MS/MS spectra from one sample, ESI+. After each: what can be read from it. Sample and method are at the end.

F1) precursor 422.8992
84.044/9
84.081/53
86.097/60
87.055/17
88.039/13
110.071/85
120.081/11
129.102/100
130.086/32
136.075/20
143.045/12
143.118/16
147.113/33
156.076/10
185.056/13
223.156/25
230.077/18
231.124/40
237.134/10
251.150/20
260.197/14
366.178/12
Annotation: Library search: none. No formula scored well. By mass alone: 156.076 C6H10N3O2+, 147.113 C6H15N2O2+, 143.118 C7H15N2O+, 143.045 C5H7N2O3+, 120.081 C8H10N+, 110.071 C5H8N3+, 88.039 C3H6NO2+, 87.055 C3H7N2O+, 86.097 C5H12N+, 84.081 C5H10N+, 84.044 C4H6NO+. tR 219 s.

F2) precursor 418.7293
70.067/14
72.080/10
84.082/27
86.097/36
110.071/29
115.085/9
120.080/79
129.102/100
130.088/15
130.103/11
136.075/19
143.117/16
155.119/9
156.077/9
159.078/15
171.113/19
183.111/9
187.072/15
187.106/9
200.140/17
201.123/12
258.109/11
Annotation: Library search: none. No formula scored well. By mass alone: 155.119 C8H15N2O+, 129.102 C6H13N2O+, 120.080 C8H10N+, 86.097 C5H12N+, 72.080 C4H10N+. tR 220 s.

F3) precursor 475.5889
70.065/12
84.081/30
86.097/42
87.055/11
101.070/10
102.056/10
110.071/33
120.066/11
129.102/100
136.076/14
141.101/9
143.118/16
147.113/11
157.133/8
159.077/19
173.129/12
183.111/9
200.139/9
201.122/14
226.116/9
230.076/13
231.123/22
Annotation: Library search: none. No formula scored well. By mass alone: 143.118 C7H15N2O+, 136.076 C8H10NO+, 129.102 C6H13N2O+, 120.066 C4H10NO3+, 101.070 C4H9N2O+, 87.055 C3H7N2O+, 86.097 C5H12N+, 84.081 C5H10N+, 70.065 C4H8N+. tR 220 s.

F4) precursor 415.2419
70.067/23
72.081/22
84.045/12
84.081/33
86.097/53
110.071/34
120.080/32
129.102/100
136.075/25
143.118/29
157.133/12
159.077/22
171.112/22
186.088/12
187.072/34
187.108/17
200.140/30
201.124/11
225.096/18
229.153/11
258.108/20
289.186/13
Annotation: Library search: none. Ranked ion formulas (unconfirmed): C19H32N6NaO3+ 0.24. By mass alone: 157.133 C8H17N2O+, 143.118 C7H15N2O+, 120.080 C8H10N+, 110.071 C5H8N3+, 86.097 C5H12N+, 84.081 C5H10N+, 84.045 C4H6NO+, 72.081 C4H10N+. tR 221 s.

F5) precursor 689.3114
129.066/26 = C5H9N2O2+
143.082/25 = C6H11N2O2+
187.070/33 = C5H9N5O3+•
189.123/31 = C8H17N2O3+
244.094/43
258.110/37 = C11H12N7O+
288.082/38
302.100/30
313.115/29
315.132/24
341.107/60
359.120/90
384.153/30
385.136/50
402.161/50
412.147/56 = C16H22N5O8+
430.158/91
431.164/29
456.174/27
473.198/26
501.194/75
689.313/100 = precursor
Annotation: Tentative composition C27H45N8O13+. Estimated probability 0.69. tR 221 s.

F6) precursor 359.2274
70.066/15 = C4H8N+
72.082/33
84.045/43 = C4H6NO+
84.081/49 = C5H10N+
86.096/62 = C5H12N+
102.054/23 = C4H8NO2+
110.071/66 = C5H8N3+
120.080/16 = C8H10N+
129.064/13
129.102/67 = C6H13N2O+
132.101/24 = C6H14NO2+
136.075/17 = C8H10NO+
138.091/34 = C8H12NO+
155.118/20 = C8H15N2O+
156.076/20 = C6H10N3O2+
156.102/16 = C8H14NO2+
157.098/16
182.129/36 = C9H16N3O+
183.112/100 = C9H15N2O2+
200.140/14
201.123/64 = C9H17N2O3+
215.139/15 = C10H19N2O3+
Annotation: C16H31N4O5+; most likely C16H30N4O5 as [M+H]+. No structure assigned. Estimated probability 0.72. tR 221 s.

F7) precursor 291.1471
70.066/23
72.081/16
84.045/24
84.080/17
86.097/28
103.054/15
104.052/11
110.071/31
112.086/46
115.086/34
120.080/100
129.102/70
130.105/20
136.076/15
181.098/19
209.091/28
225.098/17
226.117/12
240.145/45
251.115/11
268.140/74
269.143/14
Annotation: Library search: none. No formula scored well. By mass alone: 136.076 C8H10NO+, 129.102 C6H13N2O+, 120.080 C8H10N+, 115.086 C5H11N2O+, 112.086 C5H10N3+, 103.054 C8H7+, 86.097 C5H12N+, 84.080 C5H10N+, 72.081 C4H10N+, 70.066 C4H8N+. tR 222 s.

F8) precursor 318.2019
70.066/4
72.082/17
84.081/13 = C5H10N+
85.041/4
86.096/25 = C5H12N+
102.091/11 = C5H12NO+
110.071/17 = C5H8N3+
114.091/12 = C6H12NO+
120.081/12 = C8H10N+
128.107/4
129.102/21 = C6H13N2O+
130.086/7 = C6H12NO2+
136.075/6 = C8H10NO+
143.117/7 = C7H15N2O+
147.113/4
156.076/5 = C6H10N3O2+
159.113/100 = C7H15N2O2+
160.117/8
173.128/11 = C8H17N2O2+
187.110/4
223.159/4
231.124/5
Annotation: C14H28N3O5+; most likely C14H27N3O5 as [M+H]+. No structure assigned. A better scan would help confirm this. Estimated probability 0.90. tR 223 s.
Possible structures for C14H27N3O5 [M+H]+ (probability): Ser-Val-Leu, CC(C)CC(NC(=O)C(NC(=O)C(N)CO)C(C)C)C(=O)O (0.11); Ser-Val-Ile, CCC(C)C(NC(=O)C(NC(=O)C(N)CO)C(C)C)C(=O)O (0.06); none of these (0.83)

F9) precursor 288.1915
70.066/6 = C4H8N+
72.082/38
84.081/10 = C5H10N+
86.097/20 = C5H12N+
110.070/7 = C5H8N3+
115.086/3
120.081/14 = C8H10N+
129.102/100 = C6H13N2O+
130.105/9
132.101/7 = C6H14NO2+
143.117/4
157.098/7
240.145/3
268.141/7
Annotation: C13H26N3O4+; most likely C13H25N3O4 as [M+H]+. No structure assigned. Estimated probability 0.87. tR 224 s.
Possible structures for C13H25N3O4 [M+H]+ (probability): Gly-Val-Ile, CCC(C)C(NC(=O)C(NC(=O)CN)C(C)C)C(=O)O (0.09); Gly-Val-Leu, CC(C)CC(NC(=O)C(NC(=O)CN)C(C)C)C(=O)O (0.07); none of these (0.84)

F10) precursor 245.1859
69.071/4
70.067/4
79.054/6 = C6H7+
84.080/15 = C5H10N+
85.037/9
86.097/100 = C5H12N+
91.054/6 = C7H7+
103.054/4
107.048/4
110.070/4
120.080/28 = C8H10N+
132.104/4
136.077/9
186.088/4
Annotation: C12H25N2O3+; most likely C12H24N2O3 as [M+H]+. No structure assigned. A better scan would help confirm this. Estimated probability 0.74. tR 224 s.

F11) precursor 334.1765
70.066/52
72.082/14
74.061/10 = C3H8NO+
84.044/15 = C4H6NO+
84.080/28 = C5H10N+
86.096/42 = C5H12N+
101.071/15 = C4H9N2O+
110.071/21 = C5H8N3+
116.071/10
120.081/40 = C8H10N+
128.108/24 = C7H14NO+
129.101/45 = C6H13N2O+
136.076/11 = C8H10NO+
141.102/31 = C7H13N2O+
159.092/20 = C10H11N2+
173.128/100 = C8H17N2O2+
174.131/15
175.118/18
188.071/12 = C11H10NO2+
263.139/94 = C14H19N2O3+ (C3H5NO lost)
264.142/11
289.202/17
Annotation: [M+H]+ of C17H23N3O4; a weak lead is Ala-Pro-Phe, CC(N)C(=O)N1CCCC1C(=O)NC(Cc1ccccc1)C(=O)O or something close to it. Estimated probability 0.51. tR 226 s.
Possible structures for C17H23N3O4 [M+H]+ (probability): Ala-Pro-Phe, CC(N)C(=O)N1CCCC1C(=O)NC(Cc1ccccc1)C(=O)O (0.35); Ala-Phe-Pro, CC(N)C(=O)NC(Cc1ccccc1)C(=O)N1CCCC1C(=O)O (0.04); none of these (0.61)

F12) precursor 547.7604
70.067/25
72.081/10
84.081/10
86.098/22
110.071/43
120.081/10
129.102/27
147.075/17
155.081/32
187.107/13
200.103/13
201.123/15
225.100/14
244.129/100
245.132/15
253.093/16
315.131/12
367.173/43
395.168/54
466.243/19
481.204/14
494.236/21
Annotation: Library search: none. No formula scored well. By mass alone: 155.081 C7H11N2O2+, 147.075 C5H11N2O3+, 120.081 C8H10N+, 84.081 C5H10N+, 72.081 C4H10N+. tR 227 s.

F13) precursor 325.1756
70.067/9
72.081/4 = C4H10N+
84.044/3 = C4H6NO+
84.080/11 = C5H10N+
86.097/7 = C5H12N+
91.055/7 = C7H7+
110.071/11
119.049/4 = C8H7O+
120.081/16 = C8H10N+
125.070/3 = C6H9N2O+
126.054/4 = C6H8NO2+
129.102/10 = C6H13N2O+
136.076/29 = C8H10NO+
147.112/4 = C6H15N2O2+
207.112/17 = C11H15N2O2+
209.094/3
215.138/7 = C10H19N2O3+
225.123/29 = C11H17N2O3+
226.126/3
229.155/21 = C11H21N2O3+ (C5H4O2 lost)
307.167/6
325.176/100 = precursor
Annotation: C16H25N2O5+; most likely C16H24N2O5 as [M+H]+. No structure assigned. A better scan would help confirm this. Estimated probability 0.73. tR 227 s.

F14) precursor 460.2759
70.066/16 = C4H8N+
84.044/22 = C4H6NO+
84.081/21 = C5H10N+
86.097/75 = C5H12N+
102.054/17 = C4H8NO2+
110.070/53 = C5H8N3+
120.080/23
129.102/70 = C6H13N2O+
130.049/38 = C5H8NO3+
132.101/17 = C6H14NO2+
136.076/27 = C8H10NO+
143.118/13 = C7H15N2O+
147.076/56 = C5H11N2O3+
159.079/13 = C9H9N3+•
173.128/100 = C8H17N2O2+
187.106/19
199.107/14 = C9H15N2O3+
201.123/55 = C9H17N2O3+
215.136/37
243.136/16
260.161/28
458.311/14
Annotation: C20H38N5O7+; most likely C20H37N5O7 as [M+H]+. No structure assigned. Estimated probability 0.73. tR 228 s.

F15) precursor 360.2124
70.066/18
72.082/57 = C4H10N+
84.045/23 = C4H6NO+
84.081/29 = C5H10N+
86.097/73 = C5H12N+
102.054/48 = C4H8NO2+
110.070/33
120.081/40 = C8H10N+
129.102/52 = C6H13N2O+
132.101/76 = C6H14NO2+
136.076/11 = C8H10NO+
143.118/14 = C7H15N2O+
147.112/12 = C6H15N2O2+
156.102/14 = C8H14NO2+
183.114/23
197.129/90 = C10H17N2O2+
201.123/91 = C9H17N2O3+
229.119/36 = C10H17N2O4+
242.150/11 = C11H20N3O3+
243.134/100 = C11H19N2O4+
244.136/11
247.109/41
Annotation: [M+H]+ of C16H29N3O6; a weak lead is Glu-Leu-Val, CC(C)CC(NC(=O)C(N)CCC(=O)O)C(=O)NC(C(=O)O)C(C)C or something close to it. Estimated probability 0.51. tR 229 s.
Possible structures for C16H29N3O6 [M+H]+ (probability): Val-Glu-Leu, CC(C)CC(NC(=O)C(CCC(=O)O)NC(=O)C(N)C(C)C)C(=O)O (0.11); Glu-Leu-Val, CC(C)CC(NC(=O)C(N)CCC(=O)O)C(=O)NC(C(=O)O)C(C)C (0.06); Val-Glu-Ile, CCC(C)C(NC(=O)C(CCC(=O)O)NC(=O)C(N)C(C)C)C(=O)O (0.06); Glu-Val-Leu, CC(C)CC(NC(=O)C(NC(=O)C(N)CCC(=O)O)C(C)C)C(=O)O (0.04); Glu-Ile-Val, CCC(C)C(NC(=O)C(N)CCC(=O)O)C(=O)NC(C(=O)O)C(C)C (0.03); none of these (0.70)

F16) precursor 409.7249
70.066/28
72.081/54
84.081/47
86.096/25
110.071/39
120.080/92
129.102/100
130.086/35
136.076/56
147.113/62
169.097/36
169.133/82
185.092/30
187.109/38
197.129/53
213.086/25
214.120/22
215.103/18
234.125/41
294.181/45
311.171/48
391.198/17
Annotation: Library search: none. No formula scored well. By mass alone: 169.133 C9H17N2O+, 136.076 C8H10NO+, 130.086 C6H12NO2+, 129.102 C6H13N2O+, 120.080 C8H10N+, 86.096 C5H12N+, 84.081 C5H10N+, 72.081 C4H10N+, 70.066 C4H8N+. tR 230 s.

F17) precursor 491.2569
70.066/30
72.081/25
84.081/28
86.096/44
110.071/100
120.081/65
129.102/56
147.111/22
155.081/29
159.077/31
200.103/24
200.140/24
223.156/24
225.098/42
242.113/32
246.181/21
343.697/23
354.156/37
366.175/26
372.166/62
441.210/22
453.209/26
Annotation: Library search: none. No formula scored well. By mass alone: 120.081 C8H10N+, 110.071 C5H8N3+, 86.096 C5H12N+, 84.081 C5H10N+, 72.081 C4H10N+. tR 230 s.

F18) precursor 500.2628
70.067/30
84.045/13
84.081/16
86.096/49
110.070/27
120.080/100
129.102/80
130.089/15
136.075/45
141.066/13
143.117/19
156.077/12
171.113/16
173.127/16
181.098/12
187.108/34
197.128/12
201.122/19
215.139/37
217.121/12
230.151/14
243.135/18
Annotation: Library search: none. No formula scored well. By mass alone: 136.075 C8H10NO+, 120.080 C8H10N+, 110.070 C5H8N3+, 86.096 C5H12N+, 84.081 C5H10N+, 84.045 C4H6NO+. tR 231 s.

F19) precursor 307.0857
84.081/34 = C5H10N+
86.097/29
93.034/16 = C6H5O+
95.061/12
96.069/17
108.044/20 = C6H6NO+
110.071/19 = C5H8N3+
120.044/54 = C7H6NO+
120.080/23 = C8H10N+
122.069/13
123.079/78 = C6H9N3+•
124.086/100
129.102/47
136.039/28 = C7H6NO2+
147.111/14
148.051/70 = C7H6N3O+
184.006/42 = C7H6NO3S+
186.033/16 = C6H8N3O2S+
204.044/77 = C6H10N3O3S+
213.111/12
241.109/71 = C13H13N4O+ (H2O2S lost)
307.086/71 = precursor
Annotation: Ion formula C13H15N4O3S+; adduct and structure open. Estimated probability 1.00. tR 232 s.

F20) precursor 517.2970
70.066/20 = C4H8N+
86.096/44 = C5H12N+
110.071/24 = C5H8N3+
120.080/56 = C8H10N+
129.103/100 = C6H13N2O+
131.081/20 = C5H11N2O2+
132.103/15
136.076/40 = C8H10NO+
157.097/51 = C7H13N2O2+
159.077/47 = C6H11N2O3+
173.093/15
173.129/18 = C8H17N2O2+
183.112/15 = C9H15N2O2+
187.106/22
201.123/27 = C9H17N2O3+
203.102/26 = C8H15N2O4+
203.139/20 = C9H19N2O3+
212.102/22 = C9H14N3O3+
215.137/22
228.133/29 = C10H18N3O3+
270.144/15 = C12H20N3O4+
297.158/20 = C15H23NO5+•
Annotation: Tentative composition C22H41N6O8+. Estimated probability 0.66. tR 232 s.

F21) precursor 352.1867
70.066/12
72.082/16
84.081/18 = C5H10N+
86.097/29 = C5H12N+
110.071/16 = C5H8N3+
114.090/10 = C6H12NO+
120.080/56 = C8H10N+
129.102/34 = C6H13N2O+
132.102/8 = C6H14NO2+
136.076/46 = C8H10NO+
141.102/8 = C7H13N2O+
143.081/22 = C6H11N2O2+
147.112/10 = C6H15N2O2+
152.069/8
159.113/100 = C7H15N2O2+
160.114/10
166.086/16 = C9H12NO2+
173.129/9 = C8H17N2O2+
191.086/9 = C15H11+
193.096/12
253.166/8
255.145/9
Annotation: C17H26N3O5+; most likely C17H25N3O5 as [M+H]+. No structure assigned. Estimated probability 0.88. tR 232 s.

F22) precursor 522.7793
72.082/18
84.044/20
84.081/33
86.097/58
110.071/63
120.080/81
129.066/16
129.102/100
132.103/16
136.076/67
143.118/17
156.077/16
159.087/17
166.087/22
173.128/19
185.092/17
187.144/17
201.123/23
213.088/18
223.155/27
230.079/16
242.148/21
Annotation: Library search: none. No formula scored well. By mass alone: 166.087 C9H12NO2+, 143.118 C7H15N2O+, 136.076 C8H10NO+, 120.080 C8H10N+, 86.097 C5H12N+, 84.081 C5H10N+, 84.044 C4H6NO+. tR 233 s.

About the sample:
Source: Rattus norvegicus
Instrument: impact
Study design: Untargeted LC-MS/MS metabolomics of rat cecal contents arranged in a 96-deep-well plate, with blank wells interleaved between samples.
Material: cecal content
Method: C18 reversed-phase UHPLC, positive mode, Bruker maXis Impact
